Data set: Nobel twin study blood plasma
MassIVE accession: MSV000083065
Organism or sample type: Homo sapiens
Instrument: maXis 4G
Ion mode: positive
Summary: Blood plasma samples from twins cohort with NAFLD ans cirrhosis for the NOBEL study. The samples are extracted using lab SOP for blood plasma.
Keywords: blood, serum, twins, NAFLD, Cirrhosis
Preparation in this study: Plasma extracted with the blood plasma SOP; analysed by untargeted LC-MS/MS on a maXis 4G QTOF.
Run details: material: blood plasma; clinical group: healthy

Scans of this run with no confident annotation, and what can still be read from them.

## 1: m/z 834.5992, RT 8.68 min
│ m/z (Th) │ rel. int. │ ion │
│ 104.106 │ 395 │  │
│ 125.000 │ 658 │ C2H6O4P+ │
│ 130.067 │ 349 │  │
│ 136.078 │ 286 │  │
│ 146.981 │ 300 │  │
│ 149.153 │ 263 │  │
│ 184.073 │ 9999 │  │
│ 185.078 │ 667 │  │
│ 186.076 │ 440 │  │
│ 188.913 │ 222 │  │
│ 266.153 │ 209 │  │
│ 449.204 │ 286 │  │
│ 487.270 │ 476 │  │
│ 546.353 │ 445 │  │
│ 548.364 │ 222 │  │
│ 638.376 │ 218 │  │
│ 743.894 │ 222 │  │
│ 812.532 │ 222 │  │
│ 813.550 │ 263 │  │
│ 814.558 │ 367 │  │
│ 816.023 │ 213 │  │
│ 829.559 │ 290 │  │
│ 831.486 │ 209 │  │
│ 831.559 │ 218 │  │
│ 832.592 │ 263 │  │
│ 834.599 │ 2005 │ precursor │
Annotation?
Likely formula C48H84NO8P ([M+H]+, ion C48H85NO8P+). Likely class: Glycerophospholipids.

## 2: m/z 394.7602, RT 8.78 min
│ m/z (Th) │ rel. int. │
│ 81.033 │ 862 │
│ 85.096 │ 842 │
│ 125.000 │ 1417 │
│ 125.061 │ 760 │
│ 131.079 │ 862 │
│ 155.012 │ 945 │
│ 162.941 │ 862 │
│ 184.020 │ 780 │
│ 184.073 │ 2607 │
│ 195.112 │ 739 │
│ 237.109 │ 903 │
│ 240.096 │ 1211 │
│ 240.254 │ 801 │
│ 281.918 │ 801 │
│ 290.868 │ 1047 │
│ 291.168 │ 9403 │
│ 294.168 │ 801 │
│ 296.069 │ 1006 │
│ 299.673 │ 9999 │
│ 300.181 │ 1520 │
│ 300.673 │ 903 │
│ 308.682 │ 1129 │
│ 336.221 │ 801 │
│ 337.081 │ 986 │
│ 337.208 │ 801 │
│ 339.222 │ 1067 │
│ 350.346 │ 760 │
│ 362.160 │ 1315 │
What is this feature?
By mass alone: 81.033 C5H5O+.

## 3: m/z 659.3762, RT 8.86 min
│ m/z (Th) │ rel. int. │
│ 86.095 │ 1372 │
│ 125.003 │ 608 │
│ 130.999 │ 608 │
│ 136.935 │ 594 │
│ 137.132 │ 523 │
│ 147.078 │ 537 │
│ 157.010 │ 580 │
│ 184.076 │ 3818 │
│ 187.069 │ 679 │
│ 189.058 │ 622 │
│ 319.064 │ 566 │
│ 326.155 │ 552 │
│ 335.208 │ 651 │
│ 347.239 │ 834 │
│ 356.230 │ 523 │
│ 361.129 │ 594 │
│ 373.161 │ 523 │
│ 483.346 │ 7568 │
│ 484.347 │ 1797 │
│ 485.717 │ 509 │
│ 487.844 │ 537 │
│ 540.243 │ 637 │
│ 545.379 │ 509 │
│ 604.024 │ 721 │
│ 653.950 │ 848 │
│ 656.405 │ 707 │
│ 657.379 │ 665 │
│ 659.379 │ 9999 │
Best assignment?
Neutral losses: C6H8O6 to 483.346.

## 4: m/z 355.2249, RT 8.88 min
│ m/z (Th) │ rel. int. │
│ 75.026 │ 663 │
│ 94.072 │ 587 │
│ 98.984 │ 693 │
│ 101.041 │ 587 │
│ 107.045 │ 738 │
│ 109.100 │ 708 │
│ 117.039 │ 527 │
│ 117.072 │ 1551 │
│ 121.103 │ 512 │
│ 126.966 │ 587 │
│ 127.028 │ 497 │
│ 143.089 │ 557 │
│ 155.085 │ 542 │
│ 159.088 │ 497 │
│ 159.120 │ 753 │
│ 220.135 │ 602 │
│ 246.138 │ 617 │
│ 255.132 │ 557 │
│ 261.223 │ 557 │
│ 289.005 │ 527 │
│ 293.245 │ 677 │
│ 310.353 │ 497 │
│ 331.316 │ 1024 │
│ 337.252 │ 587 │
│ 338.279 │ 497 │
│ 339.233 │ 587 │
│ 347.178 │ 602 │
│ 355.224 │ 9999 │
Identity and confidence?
Best ion formula, uncertain: C21H32NaO3+. This scan alone may not settle the call.

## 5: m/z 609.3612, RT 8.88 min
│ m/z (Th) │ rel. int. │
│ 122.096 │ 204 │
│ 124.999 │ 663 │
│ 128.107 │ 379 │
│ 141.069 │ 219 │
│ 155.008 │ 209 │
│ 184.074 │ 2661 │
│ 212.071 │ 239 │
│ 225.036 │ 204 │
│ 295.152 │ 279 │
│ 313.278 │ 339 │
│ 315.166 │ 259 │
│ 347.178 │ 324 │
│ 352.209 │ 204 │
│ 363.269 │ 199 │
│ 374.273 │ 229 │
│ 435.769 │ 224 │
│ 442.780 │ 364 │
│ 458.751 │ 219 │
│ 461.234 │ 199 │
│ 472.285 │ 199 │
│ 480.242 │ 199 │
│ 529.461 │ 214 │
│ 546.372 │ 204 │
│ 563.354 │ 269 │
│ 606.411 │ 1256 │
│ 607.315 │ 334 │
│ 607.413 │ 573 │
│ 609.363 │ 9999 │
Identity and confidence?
By mass alone: 128.107 C7H14NO+, 122.096 C8H12N+.

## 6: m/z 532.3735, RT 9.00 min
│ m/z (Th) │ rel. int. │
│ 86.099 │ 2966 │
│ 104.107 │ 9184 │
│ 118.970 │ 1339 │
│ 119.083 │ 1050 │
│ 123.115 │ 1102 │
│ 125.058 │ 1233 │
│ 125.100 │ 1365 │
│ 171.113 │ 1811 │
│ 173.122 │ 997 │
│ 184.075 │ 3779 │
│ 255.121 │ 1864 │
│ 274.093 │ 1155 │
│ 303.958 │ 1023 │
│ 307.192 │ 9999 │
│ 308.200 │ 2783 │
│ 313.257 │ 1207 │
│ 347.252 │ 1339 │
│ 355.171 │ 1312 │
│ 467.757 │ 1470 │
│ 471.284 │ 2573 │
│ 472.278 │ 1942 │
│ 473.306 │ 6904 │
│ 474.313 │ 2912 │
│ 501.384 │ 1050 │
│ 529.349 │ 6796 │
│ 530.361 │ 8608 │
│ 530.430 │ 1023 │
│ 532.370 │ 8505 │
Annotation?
By mass alone: 171.113 C8H15N2O2+, 104.107 C5H14NO+.

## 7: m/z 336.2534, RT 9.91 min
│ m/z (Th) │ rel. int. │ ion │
│ 81.073 │ 226 │  │
│ 87.989 │ 181 │  │
│ 99.082 │ 167 │  │
│ 101.058 │ 133 │  │
│ 108.081 │ 118 │  │
│ 112.988 │ 130 │  │
│ 114.124 │ 185 │  │
│ 122.070 │ 141 │  │
│ 129.058 │ 170 │  │
│ 143.083 │ 137 │  │
│ 149.068 │ 126 │  │
│ 150.099 │ 170 │  │
│ 152.105 │ 315 │  │
│ 157.993 │ 118 │  │
│ 168.999 │ 156 │  │
│ 194.082 │ 285 │ C10H12NO3+ (loss of C10H22) │
│ 195.087 │ 829 │  │
│ 199.131 │ 130 │  │
│ 205.160 │ 737 │  │
│ 206.161 │ 218 │  │
│ 224.128 │ 4907 │ C12H18NO3+ (loss of C8H16) │
│ 225.129 │ 441 │  │
│ 226.133 │ 352 │  │
│ 237.188 │ 215 │  │
│ 240.989 │ 122 │  │
│ 270.212 │ 152 │  │
│ 278.159 │ 137 │  │
│ 336.255 │ 9999 │ precursor │
Identity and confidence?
Likely formula C20H33NO3 ([M+H]+, ion C20H34NO3+).

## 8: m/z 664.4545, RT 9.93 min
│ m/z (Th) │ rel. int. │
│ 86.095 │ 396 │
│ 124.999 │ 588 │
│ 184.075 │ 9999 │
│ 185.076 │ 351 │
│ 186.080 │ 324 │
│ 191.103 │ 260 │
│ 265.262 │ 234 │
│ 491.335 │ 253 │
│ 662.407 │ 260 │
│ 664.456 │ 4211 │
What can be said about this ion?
Best ion formula, uncertain: C34H67NO9P+. This scan alone may not settle the call.

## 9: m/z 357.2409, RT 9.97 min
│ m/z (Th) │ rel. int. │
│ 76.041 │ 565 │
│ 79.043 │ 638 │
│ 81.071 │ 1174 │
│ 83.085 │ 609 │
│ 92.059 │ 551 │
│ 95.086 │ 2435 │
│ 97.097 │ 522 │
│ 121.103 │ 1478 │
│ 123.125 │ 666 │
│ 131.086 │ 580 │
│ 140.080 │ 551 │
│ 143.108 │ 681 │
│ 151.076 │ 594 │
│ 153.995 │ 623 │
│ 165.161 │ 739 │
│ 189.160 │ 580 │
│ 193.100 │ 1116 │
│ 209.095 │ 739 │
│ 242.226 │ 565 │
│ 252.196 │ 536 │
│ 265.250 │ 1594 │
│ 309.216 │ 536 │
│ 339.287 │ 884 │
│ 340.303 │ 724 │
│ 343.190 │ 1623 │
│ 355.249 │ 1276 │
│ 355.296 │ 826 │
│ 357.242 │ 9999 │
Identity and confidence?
Best ion formula, uncertain: C21H34NaO3+. This scan alone may not settle the call.

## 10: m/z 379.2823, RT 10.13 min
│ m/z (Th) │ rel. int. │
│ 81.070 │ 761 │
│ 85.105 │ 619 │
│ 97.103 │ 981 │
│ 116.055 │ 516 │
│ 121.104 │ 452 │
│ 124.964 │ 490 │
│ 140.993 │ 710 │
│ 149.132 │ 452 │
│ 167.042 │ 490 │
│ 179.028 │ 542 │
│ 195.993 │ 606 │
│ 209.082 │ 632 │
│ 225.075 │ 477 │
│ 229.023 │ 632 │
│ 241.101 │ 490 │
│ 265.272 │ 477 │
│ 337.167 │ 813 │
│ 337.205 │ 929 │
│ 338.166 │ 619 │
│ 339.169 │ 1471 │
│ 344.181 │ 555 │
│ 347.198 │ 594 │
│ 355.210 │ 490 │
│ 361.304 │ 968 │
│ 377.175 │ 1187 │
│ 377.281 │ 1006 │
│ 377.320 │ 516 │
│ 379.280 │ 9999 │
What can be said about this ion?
The ion is C21H40NaO4+. Another ion of the same compound would help confirm this.

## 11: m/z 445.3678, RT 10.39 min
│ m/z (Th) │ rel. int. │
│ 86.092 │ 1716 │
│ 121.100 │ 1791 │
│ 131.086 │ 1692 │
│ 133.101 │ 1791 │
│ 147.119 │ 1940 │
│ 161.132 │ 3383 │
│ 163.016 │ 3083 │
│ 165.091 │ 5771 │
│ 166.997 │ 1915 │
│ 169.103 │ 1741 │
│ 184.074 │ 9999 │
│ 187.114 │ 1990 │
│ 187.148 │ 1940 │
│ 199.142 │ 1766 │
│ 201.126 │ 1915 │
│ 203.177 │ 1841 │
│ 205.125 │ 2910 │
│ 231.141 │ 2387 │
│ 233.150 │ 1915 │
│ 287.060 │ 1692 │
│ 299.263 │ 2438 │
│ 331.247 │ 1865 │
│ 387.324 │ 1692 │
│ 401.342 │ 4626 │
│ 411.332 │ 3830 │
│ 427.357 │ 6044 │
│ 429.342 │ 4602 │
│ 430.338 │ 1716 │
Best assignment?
Neutral losses: H2O to 427.357. By mass alone: 161.132 C12H17+, 133.101 C10H13+, 131.086 C10H11+.

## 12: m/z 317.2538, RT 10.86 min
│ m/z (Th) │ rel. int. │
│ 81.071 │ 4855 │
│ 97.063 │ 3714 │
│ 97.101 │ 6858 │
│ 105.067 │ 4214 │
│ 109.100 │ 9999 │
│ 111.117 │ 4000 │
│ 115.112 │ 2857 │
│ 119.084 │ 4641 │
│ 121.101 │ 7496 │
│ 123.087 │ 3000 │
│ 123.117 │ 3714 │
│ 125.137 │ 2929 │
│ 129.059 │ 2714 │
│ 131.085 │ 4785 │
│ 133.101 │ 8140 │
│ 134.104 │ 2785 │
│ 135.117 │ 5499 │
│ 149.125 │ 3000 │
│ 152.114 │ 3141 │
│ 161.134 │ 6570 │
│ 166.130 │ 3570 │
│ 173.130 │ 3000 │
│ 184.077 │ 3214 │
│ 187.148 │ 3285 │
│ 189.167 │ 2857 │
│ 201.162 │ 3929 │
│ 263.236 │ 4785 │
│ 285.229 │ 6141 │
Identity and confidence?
By mass alone: 115.112 C7H15O+, 111.117 C8H15+, 97.101 C7H13+.

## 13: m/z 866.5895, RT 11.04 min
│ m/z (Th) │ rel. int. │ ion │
│ 86.097 │ 294 │  │
│ 125.000 │ 827 │ C2H6O4P+ │
│ 184.073 │ 9999 │  │
│ 185.077 │ 1040 │  │
│ 830.570 │ 907 │ C48H81NO8P+ (loss of 2 H2O) │
│ 831.573 │ 480 │  │
│ 832.584 │ 289 │  │
│ 848.581 │ 1017 │ C48H83NO9P+ (loss of H2O) │
│ 849.585 │ 620 │  │
│ 864.565 │ 280 │  │
│ 866.586 │ 309 │ precursor │
What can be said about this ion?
Likely formula C48H84NO10P ([M+H]+, ion C48H85NO10P+). Likely class: Glycerophospholipids.

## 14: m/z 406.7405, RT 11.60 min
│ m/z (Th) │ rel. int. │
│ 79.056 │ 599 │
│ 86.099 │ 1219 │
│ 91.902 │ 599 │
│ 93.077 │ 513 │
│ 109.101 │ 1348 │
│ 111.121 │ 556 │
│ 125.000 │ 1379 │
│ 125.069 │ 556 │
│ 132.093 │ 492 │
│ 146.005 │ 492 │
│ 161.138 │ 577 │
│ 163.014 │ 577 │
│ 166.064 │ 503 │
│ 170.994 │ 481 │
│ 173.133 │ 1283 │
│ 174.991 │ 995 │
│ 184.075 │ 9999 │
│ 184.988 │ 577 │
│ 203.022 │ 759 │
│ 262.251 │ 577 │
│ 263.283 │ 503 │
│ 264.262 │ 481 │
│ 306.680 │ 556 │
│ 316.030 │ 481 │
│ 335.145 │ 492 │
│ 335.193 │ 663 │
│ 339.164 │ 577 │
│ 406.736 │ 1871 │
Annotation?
By mass alone: 173.133 C13H17+, 109.101 C8H13+.

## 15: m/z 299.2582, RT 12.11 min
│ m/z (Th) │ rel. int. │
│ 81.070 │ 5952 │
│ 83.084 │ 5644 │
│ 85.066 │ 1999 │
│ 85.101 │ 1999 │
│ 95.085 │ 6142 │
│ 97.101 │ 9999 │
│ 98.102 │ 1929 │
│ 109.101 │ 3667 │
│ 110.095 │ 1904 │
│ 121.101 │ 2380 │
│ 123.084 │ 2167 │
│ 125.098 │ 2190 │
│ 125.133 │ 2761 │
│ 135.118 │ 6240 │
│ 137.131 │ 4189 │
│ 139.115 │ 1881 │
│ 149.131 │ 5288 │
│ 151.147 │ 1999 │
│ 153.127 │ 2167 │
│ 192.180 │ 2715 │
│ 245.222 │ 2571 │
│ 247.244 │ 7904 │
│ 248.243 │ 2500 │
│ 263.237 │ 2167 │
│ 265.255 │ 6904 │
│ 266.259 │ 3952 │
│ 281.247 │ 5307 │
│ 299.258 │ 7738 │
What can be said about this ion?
The ion is C18H35O3+.

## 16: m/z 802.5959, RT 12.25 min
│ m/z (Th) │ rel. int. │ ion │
│ 86.097 │ 274 │  │
│ 125.000 │ 643 │ C2H6O4P+ │
│ 184.074 │ 9999 │  │
│ 185.077 │ 571 │  │
│ 782.570 │ 861 │  │
│ 783.575 │ 404 │  │
│ 784.584 │ 2658 │ C44H83NO8P+ (loss of H2O) │
│ 785.589 │ 1426 │  │
│ 786.595 │ 287 │  │
│ 800.581 │ 271 │  │
Annotation?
Likely the lipid PC 36:2;O (C44H84NO9P, [M+H]+).

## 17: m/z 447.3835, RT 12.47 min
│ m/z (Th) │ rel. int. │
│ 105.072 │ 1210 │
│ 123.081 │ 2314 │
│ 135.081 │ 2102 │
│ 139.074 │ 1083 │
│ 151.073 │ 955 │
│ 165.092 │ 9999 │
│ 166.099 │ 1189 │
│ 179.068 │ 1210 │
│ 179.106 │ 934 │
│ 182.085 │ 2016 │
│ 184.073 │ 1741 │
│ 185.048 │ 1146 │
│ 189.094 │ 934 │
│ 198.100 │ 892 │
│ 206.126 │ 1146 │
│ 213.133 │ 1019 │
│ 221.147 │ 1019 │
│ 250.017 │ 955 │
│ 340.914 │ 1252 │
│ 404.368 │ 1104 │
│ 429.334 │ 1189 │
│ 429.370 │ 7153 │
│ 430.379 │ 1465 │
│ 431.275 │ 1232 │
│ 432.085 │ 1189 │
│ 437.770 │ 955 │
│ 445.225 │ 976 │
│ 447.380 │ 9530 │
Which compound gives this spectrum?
By mass alone: 135.081 C9H11O+.

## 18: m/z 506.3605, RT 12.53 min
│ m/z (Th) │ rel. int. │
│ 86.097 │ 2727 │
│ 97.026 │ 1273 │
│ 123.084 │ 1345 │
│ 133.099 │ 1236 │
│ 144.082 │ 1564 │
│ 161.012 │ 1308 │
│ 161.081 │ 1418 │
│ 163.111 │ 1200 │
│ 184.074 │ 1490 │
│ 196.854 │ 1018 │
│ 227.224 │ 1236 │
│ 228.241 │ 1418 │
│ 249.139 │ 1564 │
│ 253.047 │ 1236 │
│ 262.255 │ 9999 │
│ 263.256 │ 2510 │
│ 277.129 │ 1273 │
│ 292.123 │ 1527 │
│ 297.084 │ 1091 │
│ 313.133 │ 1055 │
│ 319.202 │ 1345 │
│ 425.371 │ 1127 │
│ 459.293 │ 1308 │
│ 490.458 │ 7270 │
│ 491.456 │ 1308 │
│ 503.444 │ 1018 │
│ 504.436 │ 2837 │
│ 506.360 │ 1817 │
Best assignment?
Likely formula C26H52NO6P ([M+H]+, ion C26H53NO6P+).

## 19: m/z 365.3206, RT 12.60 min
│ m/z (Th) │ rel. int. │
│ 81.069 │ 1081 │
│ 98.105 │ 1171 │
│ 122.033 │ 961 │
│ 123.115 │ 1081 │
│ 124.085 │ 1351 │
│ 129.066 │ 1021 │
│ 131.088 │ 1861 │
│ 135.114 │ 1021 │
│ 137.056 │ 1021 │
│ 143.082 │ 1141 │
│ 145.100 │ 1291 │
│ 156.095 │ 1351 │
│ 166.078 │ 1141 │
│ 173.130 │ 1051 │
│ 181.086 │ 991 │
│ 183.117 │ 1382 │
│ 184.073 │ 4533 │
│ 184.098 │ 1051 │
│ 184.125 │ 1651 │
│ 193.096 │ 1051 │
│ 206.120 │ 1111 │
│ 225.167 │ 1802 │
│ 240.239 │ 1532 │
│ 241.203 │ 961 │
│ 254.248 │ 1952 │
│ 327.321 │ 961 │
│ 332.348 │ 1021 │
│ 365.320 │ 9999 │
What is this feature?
By mass alone: 143.082 C6H11N2O2+, 129.066 C5H9N2O2+, 81.069 C6H9+.
